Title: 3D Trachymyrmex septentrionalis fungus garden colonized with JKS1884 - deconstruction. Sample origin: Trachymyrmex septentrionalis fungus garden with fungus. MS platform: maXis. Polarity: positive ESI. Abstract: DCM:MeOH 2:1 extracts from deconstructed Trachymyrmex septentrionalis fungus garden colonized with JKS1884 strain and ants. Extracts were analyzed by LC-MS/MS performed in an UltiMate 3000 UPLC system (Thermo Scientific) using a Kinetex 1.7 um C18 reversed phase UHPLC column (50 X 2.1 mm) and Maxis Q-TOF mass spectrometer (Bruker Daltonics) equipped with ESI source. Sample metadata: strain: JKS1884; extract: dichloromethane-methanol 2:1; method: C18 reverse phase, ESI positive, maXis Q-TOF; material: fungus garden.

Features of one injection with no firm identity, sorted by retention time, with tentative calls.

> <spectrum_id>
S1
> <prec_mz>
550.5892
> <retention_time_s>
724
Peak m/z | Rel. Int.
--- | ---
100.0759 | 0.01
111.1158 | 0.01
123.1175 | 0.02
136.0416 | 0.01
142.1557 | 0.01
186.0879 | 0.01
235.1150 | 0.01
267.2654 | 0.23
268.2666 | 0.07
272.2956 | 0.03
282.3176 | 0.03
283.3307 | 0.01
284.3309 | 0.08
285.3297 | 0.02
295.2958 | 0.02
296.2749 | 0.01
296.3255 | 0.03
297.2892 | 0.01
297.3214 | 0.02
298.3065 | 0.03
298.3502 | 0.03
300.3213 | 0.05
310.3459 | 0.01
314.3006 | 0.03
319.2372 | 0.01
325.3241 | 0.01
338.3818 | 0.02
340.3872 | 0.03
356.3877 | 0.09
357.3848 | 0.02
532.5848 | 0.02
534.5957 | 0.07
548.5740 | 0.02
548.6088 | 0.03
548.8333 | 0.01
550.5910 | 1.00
Ion formula probably C37H76NO+. This scan alone may not settle the call.

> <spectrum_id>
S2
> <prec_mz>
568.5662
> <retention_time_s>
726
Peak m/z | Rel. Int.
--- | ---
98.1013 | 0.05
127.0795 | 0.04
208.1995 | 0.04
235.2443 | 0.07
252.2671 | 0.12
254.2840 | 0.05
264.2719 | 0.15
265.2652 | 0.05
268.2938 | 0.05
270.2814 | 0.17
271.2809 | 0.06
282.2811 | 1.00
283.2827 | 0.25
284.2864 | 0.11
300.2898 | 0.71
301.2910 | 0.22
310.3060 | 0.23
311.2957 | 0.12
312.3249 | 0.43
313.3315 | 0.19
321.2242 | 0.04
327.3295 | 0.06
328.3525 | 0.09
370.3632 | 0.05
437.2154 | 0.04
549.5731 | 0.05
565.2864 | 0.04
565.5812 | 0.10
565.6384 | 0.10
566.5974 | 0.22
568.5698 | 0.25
Ion formula probably C36H74NO3+. This scan alone may not settle the call.
Peaks:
  568.5698 = C36H74NO3+ (precursor)
  312.3249 = C20H42NO+
  311.2957 = C20H39O2+
  300.2898 = C18H38NO2+
  282.2811 = C18H36NO+
  254.2840 = C17H36N+

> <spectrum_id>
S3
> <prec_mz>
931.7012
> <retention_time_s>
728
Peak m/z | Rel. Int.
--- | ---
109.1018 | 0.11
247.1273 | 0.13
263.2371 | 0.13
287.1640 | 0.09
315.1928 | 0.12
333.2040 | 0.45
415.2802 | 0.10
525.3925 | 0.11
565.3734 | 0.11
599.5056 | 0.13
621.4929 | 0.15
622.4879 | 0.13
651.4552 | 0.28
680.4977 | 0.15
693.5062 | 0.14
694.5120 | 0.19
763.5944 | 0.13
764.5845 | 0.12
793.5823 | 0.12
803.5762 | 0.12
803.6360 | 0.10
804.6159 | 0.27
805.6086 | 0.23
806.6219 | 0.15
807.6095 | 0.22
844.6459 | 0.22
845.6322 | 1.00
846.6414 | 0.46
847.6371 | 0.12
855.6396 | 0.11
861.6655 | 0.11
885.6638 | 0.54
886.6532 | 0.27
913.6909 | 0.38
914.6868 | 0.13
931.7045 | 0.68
Losses from the precursor: H2O to 913.6909, C2H6O to 885.6638. Small ions: 109.1018 C8H13+.

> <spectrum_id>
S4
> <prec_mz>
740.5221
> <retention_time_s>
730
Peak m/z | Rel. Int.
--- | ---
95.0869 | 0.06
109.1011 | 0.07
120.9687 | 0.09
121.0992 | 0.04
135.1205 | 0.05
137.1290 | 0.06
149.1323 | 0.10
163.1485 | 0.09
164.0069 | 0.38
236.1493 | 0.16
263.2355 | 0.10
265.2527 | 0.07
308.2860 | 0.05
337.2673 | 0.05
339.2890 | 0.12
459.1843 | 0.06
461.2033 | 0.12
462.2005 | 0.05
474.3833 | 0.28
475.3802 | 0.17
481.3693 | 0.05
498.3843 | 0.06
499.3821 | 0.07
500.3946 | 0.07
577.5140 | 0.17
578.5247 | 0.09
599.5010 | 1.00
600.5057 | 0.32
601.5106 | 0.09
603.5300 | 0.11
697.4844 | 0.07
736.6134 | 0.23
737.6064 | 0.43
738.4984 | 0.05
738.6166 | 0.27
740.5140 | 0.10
Ion formula C41H75NO8P+; adduct and structure open.

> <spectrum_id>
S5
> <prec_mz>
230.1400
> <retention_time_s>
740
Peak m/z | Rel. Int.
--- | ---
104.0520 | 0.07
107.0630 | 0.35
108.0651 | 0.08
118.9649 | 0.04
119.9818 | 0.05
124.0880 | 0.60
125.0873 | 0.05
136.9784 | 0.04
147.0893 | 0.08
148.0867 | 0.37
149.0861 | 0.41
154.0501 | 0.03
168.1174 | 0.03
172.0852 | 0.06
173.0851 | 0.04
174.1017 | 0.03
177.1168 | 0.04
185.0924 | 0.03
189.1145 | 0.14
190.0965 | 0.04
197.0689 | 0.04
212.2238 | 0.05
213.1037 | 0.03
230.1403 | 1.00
Ion formula probably C12H16N5+. This scan alone may not settle the call.
Peaks:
  230.1403 = C12H16N5+ (precursor)
  189.1145 = C10H13N4+
  148.0867 = C8H10N3+
  124.0880 = C6H10N3+

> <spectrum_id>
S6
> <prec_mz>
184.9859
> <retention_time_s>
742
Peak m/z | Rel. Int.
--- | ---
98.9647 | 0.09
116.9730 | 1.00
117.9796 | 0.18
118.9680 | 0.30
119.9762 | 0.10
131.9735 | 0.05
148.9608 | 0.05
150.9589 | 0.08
Likely inorganic or metal-containing ion.

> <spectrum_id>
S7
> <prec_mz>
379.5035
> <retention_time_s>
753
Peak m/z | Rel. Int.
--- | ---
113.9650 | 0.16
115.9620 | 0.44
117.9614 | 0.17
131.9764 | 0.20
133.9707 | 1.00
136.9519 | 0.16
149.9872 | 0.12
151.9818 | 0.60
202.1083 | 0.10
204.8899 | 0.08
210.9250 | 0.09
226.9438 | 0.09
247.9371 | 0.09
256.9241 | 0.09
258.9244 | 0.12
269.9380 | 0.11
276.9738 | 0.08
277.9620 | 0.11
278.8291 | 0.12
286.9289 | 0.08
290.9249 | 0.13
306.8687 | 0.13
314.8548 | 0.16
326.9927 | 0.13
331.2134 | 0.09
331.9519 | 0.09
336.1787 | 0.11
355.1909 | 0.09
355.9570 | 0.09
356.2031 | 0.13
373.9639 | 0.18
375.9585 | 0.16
Likely inorganic or metal-containing ion.

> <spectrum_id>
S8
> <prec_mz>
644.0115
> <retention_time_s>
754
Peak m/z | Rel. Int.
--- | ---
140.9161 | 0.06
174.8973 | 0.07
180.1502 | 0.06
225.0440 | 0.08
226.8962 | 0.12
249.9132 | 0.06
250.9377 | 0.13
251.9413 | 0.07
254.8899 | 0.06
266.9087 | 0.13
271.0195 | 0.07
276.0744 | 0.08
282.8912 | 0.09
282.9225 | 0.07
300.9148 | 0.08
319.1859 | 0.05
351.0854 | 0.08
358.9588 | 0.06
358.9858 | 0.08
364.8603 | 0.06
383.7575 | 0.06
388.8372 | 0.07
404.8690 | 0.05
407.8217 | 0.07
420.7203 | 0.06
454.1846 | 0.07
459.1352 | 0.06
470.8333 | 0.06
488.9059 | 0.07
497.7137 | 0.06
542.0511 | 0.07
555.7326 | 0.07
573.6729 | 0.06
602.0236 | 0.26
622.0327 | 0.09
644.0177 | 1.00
Likely inorganic or metal-containing ion.

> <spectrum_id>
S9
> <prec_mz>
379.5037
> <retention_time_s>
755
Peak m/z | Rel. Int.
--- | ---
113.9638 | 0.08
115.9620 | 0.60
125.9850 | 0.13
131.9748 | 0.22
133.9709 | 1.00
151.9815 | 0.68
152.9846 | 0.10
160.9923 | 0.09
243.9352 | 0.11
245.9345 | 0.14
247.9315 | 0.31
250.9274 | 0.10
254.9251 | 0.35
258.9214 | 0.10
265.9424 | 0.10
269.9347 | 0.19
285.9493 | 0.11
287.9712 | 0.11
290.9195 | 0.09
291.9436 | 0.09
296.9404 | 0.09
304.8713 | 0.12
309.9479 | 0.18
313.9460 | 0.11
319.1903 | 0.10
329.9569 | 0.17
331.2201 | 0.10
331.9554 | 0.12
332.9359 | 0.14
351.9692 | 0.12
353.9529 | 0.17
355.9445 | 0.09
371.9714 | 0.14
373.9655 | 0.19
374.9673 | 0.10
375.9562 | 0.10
Likely inorganic or metal-containing ion.

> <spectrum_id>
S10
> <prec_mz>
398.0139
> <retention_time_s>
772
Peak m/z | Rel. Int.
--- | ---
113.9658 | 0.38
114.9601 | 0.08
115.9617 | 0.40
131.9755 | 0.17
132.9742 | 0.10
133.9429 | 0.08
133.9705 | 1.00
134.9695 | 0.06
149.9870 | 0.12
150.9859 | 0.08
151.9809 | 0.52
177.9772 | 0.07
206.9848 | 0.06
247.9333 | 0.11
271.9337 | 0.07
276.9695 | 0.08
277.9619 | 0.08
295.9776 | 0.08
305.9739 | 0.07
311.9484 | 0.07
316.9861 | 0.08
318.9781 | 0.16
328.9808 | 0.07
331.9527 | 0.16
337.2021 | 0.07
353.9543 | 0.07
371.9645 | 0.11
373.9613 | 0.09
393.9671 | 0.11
Likely inorganic or metal-containing ion.

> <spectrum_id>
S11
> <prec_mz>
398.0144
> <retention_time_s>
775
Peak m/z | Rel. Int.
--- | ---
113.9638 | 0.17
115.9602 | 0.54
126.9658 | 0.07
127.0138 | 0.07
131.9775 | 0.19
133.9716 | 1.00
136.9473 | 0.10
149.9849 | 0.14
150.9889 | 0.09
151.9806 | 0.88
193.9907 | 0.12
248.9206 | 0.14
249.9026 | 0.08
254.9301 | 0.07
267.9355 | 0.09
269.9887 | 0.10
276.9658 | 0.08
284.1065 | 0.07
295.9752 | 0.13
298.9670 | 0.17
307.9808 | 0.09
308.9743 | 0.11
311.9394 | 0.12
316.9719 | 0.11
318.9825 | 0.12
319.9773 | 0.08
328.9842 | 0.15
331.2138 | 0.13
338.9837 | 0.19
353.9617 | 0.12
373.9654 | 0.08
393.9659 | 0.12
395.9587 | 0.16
Likely inorganic or metal-containing ion.
